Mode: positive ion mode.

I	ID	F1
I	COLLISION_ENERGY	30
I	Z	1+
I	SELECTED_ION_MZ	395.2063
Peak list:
  55.0178 / 100 C3H3O+
  55.0540 / 8 C4H7+
  71.0405 / 5
  79.0541 / 7 C6H7+
  81.0698 / 45 C6H9+
  83.0857 / 17 C6H11+
  99.0802 / 16 C6H11O+
  153.0908 / 14 C9H13O2+
  155.1066 / 12 C9H15O2+
  225.1118 / 88 C12H17O4+ (loss of C9H14O3)
  277.8535 / 6
  395.2100 / 13 C21H31O7+ precursor
//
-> Ion formula probably C21H31O7+. Eluted at 105 s.

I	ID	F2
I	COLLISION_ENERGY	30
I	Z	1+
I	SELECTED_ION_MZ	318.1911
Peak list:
  97.0647 / 54 C6H9O+
  99.0439 / 100 C5H7O2+
  113.0598 / 47 C6H9O2+
  115.0758 / 40 C6H11O2+
  123.0813 / 25
  139.8892 / 21
  157.0862 / 53 C8H13O3+ (loss of C7H15NO3)
  169.0860 / 26 C9H13O3+ (loss of C6H15NO3)
  280.1424 / 18
//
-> Ion C15H28NO6+, likely [M+NH4]+ of C15H24O6; structure open. Eluted at 105 s.

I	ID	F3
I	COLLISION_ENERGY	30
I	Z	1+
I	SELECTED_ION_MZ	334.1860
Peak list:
  51.0289 / 22
  59.0493 / 28 C3H7O+
  97.0644 / 100 C6H9O+
  99.0441 / 24 C5H7O2+
  101.0597 / 70 C5H9O2+
  109.0649 / 27 C7H9O+
  111.0802 / 36 C7H11O+
  113.0598 / 68 C6H9O2+
  115.0753 / 38 C6H11O2+
  120.0572 / 43 C8H8O+•
  123.0808 / 38 C8H11O+
  131.0706 / 48 C6H11O3+
  169.0866 / 40 C9H13O3+ (loss of C6H15NO4)
  296.7350 / 21
//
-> Ion C15H28NO7+, likely [M+NH4]+ of C15H24O7; structure open. Eluted at 105 s.

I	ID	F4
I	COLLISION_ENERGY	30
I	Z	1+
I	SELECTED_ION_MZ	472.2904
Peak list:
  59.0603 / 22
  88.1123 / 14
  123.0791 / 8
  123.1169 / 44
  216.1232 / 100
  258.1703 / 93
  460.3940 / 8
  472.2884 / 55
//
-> Fragments with one fitting formula: 123.1169 C9H15+, 88.1123 C5H14N+, 59.0603 C2H7N2+. Formula: undetermined. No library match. Eluted at 105 s.

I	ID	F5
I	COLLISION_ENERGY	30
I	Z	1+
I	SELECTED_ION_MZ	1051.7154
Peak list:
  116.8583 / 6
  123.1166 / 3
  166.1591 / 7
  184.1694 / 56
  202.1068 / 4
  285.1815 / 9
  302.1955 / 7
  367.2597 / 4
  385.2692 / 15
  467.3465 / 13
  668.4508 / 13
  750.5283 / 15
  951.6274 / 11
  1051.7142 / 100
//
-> Fragments with one fitting formula: 166.1591 C11H20N+, 123.1166 C9H15+. Formula: undetermined. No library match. Eluted at 105 s.

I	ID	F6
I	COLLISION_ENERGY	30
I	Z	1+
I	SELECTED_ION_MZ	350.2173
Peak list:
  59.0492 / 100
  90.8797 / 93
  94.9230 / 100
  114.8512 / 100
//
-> Ion formula C16H32NO7+; adduct and structure open. A better scan would help confirm this. Some main peaks are unassigned, so the spectrum may be mixed. Eluted at 105 s.

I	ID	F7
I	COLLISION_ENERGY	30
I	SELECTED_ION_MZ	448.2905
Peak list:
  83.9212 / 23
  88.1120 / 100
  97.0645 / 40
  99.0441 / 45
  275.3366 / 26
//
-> Formula candidates: C22H42NO8+ (70% of fragment height). Assuming C22H42NO8+: fragment formulas: 99.0441 C5H7O2+, 97.0645 C6H9O+. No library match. Eluted at 105 s.

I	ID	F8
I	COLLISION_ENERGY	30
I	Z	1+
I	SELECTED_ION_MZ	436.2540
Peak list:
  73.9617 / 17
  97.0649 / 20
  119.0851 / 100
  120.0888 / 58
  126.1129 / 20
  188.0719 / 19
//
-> Fragments with one fitting formula: 119.0851 C9H11+, 97.0649 C6H9O+. Formula: undetermined. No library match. Eluted at 105 s.

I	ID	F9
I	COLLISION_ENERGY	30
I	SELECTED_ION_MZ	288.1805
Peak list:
  54.9807 / 8
  88.0758 / 40 C4H10NO+
  106.0862 / 100 C4H12NO2+ (loss of C10H14O3)
  144.9859 / 10
  225.1141 / 9
  227.2019 / 24
//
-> Ion formula C14H26NO5+; adduct and structure open. A better scan would help confirm this. The spectrum may be mixed. Eluted at 105 s.

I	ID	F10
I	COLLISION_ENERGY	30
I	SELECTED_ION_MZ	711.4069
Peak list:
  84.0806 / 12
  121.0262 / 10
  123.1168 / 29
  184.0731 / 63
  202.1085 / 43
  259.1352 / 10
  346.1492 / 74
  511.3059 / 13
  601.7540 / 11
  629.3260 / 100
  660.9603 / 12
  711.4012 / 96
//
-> Fragments with one fitting formula: 123.1168 C9H15+, 84.0806 C5H10N+. Formula: undetermined. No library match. Eluted at 105 s.

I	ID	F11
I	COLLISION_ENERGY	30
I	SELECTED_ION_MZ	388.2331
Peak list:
  84.0807 / 6 C5H10N+
  88.1119 / 12 C5H14N+
  126.1603 / 3
  128.1060 / 3
  184.1487 / 3
  184.1695 / 100 C11H22NO+
  231.0955 / 9
  248.1215 / 5
  288.1526 / 7
  294.9016 / 2
  312.8301 / 2
//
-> Ion formula probably C19H34NO7+. A better scan would help confirm this. The spectrum may be mixed. Eluted at 106 s.

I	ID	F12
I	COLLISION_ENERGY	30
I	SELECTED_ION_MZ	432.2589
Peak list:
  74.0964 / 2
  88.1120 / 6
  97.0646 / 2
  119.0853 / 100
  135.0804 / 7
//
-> Fragments with one fitting formula: 135.0804 C9H11O+, 119.0853 C9H11+, 88.1120 C5H14N+. Formula: undetermined. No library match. The spectrum may be mixed. Eluted at 106 s.

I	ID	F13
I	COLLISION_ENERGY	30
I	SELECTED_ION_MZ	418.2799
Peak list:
  59.0601 / 100
  74.0971 / 86 C4H12N+
  88.1118 / 88 C5H14N+
  137.0953 / 85 C9H13O+
//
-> Ion formula probably C21H40NO7+. A better scan would help confirm this. The spectrum may be mixed. Eluted at 106 s.

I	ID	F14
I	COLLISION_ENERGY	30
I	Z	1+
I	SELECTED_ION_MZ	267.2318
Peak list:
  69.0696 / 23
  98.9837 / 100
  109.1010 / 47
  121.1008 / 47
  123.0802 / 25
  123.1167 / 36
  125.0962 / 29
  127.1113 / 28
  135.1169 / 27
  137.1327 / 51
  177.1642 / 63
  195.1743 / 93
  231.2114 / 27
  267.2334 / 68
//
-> Mass differences fit 2 H2O to 231.2114. Fragments with one fitting formula: 137.1327 C10H17+, 135.1169 C10H15+, 127.1113 C8H15O+, 125.0962 C8H13O+, 123.1167 C9H15+, 123.0802 C8H11O+, 121.1008 C9H13+, 109.1010 C8H13+, 69.0696 C5H9+. Formula: undetermined. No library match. Eluted at 106 s.

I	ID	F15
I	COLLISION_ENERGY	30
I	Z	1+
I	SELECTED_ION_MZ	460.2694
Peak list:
  88.1122 / 12 C5H14N+
  102.1267 / 9 C6H16N+
  119.0852 / 100 C9H11+
  123.0812 / 11 C8H11O+
  135.0802 / 31 C9H11O+
  407.4456 / 6
  415.2047 / 8
//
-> Ion formula probably C26H38NO6+. A better scan would help confirm this. The spectrum may be mixed. Eluted at 106 s.

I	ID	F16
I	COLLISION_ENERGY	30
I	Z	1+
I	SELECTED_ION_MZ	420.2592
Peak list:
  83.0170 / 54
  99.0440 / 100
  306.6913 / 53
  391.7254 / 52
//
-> Ion formula probably C20H38NO8+. A better scan would help confirm this. Some main peaks are unassigned, so the spectrum may be mixed. Eluted at 106 s.

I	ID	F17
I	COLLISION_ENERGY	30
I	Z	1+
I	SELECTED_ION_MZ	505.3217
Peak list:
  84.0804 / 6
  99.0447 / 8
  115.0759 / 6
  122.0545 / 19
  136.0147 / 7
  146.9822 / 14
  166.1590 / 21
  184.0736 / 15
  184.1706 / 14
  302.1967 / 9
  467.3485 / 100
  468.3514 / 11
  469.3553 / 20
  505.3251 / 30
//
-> Fragments with one fitting formula: 166.1590 C11H20N+, 84.0804 C5H10N+. Formula: undetermined. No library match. Eluted at 106 s.

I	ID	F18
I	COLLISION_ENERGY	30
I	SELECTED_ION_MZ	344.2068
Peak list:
  88.1121 / 100 C5H14N+
  99.0434 / 52 C5H7O2+
  141.0495 / 50
  286.2334 / 49
//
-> Ion formula probably C17H30NO6+. This ion alone may not settle the call. The spectrum may be mixed. Eluted at 107 s.

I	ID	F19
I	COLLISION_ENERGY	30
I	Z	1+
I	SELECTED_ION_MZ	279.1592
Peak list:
  57.0698 / 4 C4H9+
  112.8573 / 2
  137.0954 / 2
  149.0232 / 100 C8H5O3+ (loss of C8H18O)
  178.7981 / 2
  229.9912 / 2
//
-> Tentatively Dibutyl phthalate, CCCCOC(=O)c1ccccc1C(=O)OCCCC or a related isomer (C16H22O4, [M+H]+). Class: Benzene and substituted derivatives. Eluted at 107 s.
Structure candidates for C16H22O4 [M+H]+, most likely first: Dibutyl phthalate, CCCCOC(=O)c1ccccc1C(=O)OCCCC (0.56) | Diisobutyl phthalate, CC(C)COC(=O)c1ccccc1C(=O)OCC(C)C (0.09) | Octyl hydrogen phthalate, CCCCCCCCOC(=O)c1ccccc1C(=O)O (0.04) | other (0.31)

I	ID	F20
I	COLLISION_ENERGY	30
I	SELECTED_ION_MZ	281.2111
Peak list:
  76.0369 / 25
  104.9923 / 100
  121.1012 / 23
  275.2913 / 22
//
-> Ion formula C17H29O3+; adduct and structure open. A better scan would help confirm this. Some main peaks are unassigned, so the spectrum may be mixed. The spectrum may be mixed. Eluted at 107 s.

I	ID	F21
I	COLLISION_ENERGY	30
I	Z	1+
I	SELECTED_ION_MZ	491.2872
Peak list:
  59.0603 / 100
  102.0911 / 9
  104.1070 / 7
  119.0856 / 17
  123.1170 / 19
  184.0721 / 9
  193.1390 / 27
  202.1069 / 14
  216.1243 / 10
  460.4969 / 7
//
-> Fragments with one fitting formula: 123.1170 C9H15+, 119.0856 C9H11+, 104.1070 C5H14NO+, 102.0911 C5H12NO+, 59.0603 C2H7N2+. Formula: undetermined. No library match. The spectrum may be mixed. Eluted at 107 s.

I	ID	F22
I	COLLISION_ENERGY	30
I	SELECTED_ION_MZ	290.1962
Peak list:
  101.0594 / 27 C5H9O2+ (loss of C9H19NO3)
  121.1018 / 20 C9H13+ (loss of C5H15NO5)
  127.0752 / 37 C7H11O2+ (loss of C7H17NO3)
  139.1112 / 19 C9H15O+ (loss of C5H13NO4)
  169.0862 / 100
  185.1167 / 25 C10H17O3+ (loss of C4H11NO2)
  227.1281 / 36 C12H19O4+ (loss of C2H9NO)
  237.1149 / 22
//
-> Ion formula probably C14H28NO5+. The spectrum may be mixed. Eluted at 107 s.

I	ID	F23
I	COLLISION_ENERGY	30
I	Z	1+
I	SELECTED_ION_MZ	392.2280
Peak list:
  88.1121 / 100 C5H14N+
  97.0651 / 67 C6H9O+
  99.0437 / 58 C5H7O2+
  101.0596 / 62 C5H9O2+
  113.0594 / 71 C6H9O2+
  123.0623 / 44
  142.9839 / 44 C4HNO5+•
  149.0235 / 59 C8H5O3+
  179.9259 / 44
  270.9593 / 42
  362.1262 / 45
  387.0785 / 43
//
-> Ion formula probably C18H34NO8+. The spectrum may be mixed. Eluted at 108 s.

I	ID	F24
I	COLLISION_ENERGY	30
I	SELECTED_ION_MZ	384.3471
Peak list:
  85.0282 / 100 C4H5O2+
  88.1117 / 14 C5H14N+
  97.0648 / 8 C6H9O+
  109.1012 / 11 C8H13+
  123.1170 / 11 C9H15+
  139.1120 / 9 C9H15O+
  169.1238 / 12
//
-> Ion formula probably C23H46NO3+. The spectrum may be mixed. Eluted at 108 s.

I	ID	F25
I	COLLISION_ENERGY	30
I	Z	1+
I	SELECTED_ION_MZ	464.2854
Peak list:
  84.8886 / 62
  97.0649 / 62 C6H9O+
  119.0854 / 100 C9H11+
  155.1106 / 70
//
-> Ion formula probably C22H42NO9+. This ion alone may not settle the call. The spectrum may be mixed. Eluted at 108 s.

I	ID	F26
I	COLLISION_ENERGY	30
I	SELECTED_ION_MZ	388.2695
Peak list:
  56.9236 / 5
  88.1118 / 16 C5H14N+
  123.0802 / 5 C8H11O+
  184.1696 / 100 C11H22NO+
  248.1184 / 6
//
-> Ion formula probably C20H38NO6+. A better scan would help confirm this. The spectrum may be mixed. Eluted at 108 s.

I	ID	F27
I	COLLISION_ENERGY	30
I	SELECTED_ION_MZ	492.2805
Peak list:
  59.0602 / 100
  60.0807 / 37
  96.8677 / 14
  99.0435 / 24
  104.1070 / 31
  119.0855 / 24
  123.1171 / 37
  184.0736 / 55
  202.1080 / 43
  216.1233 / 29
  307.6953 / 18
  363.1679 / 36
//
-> Fragments with one fitting formula: 123.1171 C9H15+, 119.0855 C9H11+, 104.1070 C5H14NO+, 99.0435 C5H7O2+, 60.0807 C3H10N+, 59.0602 C2H7N2+. Commonly read as 104.1070 (choline), though other structures fit. Formula: undetermined. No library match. The spectrum may be mixed. Eluted at 108 s.

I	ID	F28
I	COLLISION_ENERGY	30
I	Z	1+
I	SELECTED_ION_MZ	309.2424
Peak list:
  95.0860 / 85 C7H11+
  110.0099 / 63
  123.0799 / 100 C8H11O+ (loss of C11H22O2)
  125.1310 / 70
  309.2417 / 96 C19H33O3+ precursor
//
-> Ion formula probably C19H33O3+. The spectrum may be mixed. Eluted at 108 s.
Structure candidates for C19H32O3 [M+H]+, most likely first: CCCCC(CC)CC1(CC)C=C(CC)C(=CC(=O)OC)O1 (0.18) | CC=CCC(C)C(O)C(C)C(O)CC1CC(=O)C=CC1CC (0.06) | other (0.76)

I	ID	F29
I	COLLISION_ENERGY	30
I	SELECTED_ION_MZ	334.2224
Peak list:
  69.0698 / 28 C5H9+
  77.9212 / 27
  93.0702 / 23 C7H9+
  97.0650 / 100 C6H9O+
  99.0448 / 30 C5H7O2+
  101.0599 / 64 C5H9O2+
  113.0595 / 99 C6H9O2+
  115.0759 / 29 C6H11O2+
  120.0575 / 71 C8H8O+•
  123.0809 / 33 C8H11O+
  131.0704 / 37 C6H11O3+
  289.1334 / 24
//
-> Ion formula probably C16H32NO6+. The spectrum may be mixed. Eluted at 108 s.

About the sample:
Acquired on: Thermo Orbitrap ID-X Tribrid
Method: positive mode lipidomics, C18
Run type: pooled QC
Sample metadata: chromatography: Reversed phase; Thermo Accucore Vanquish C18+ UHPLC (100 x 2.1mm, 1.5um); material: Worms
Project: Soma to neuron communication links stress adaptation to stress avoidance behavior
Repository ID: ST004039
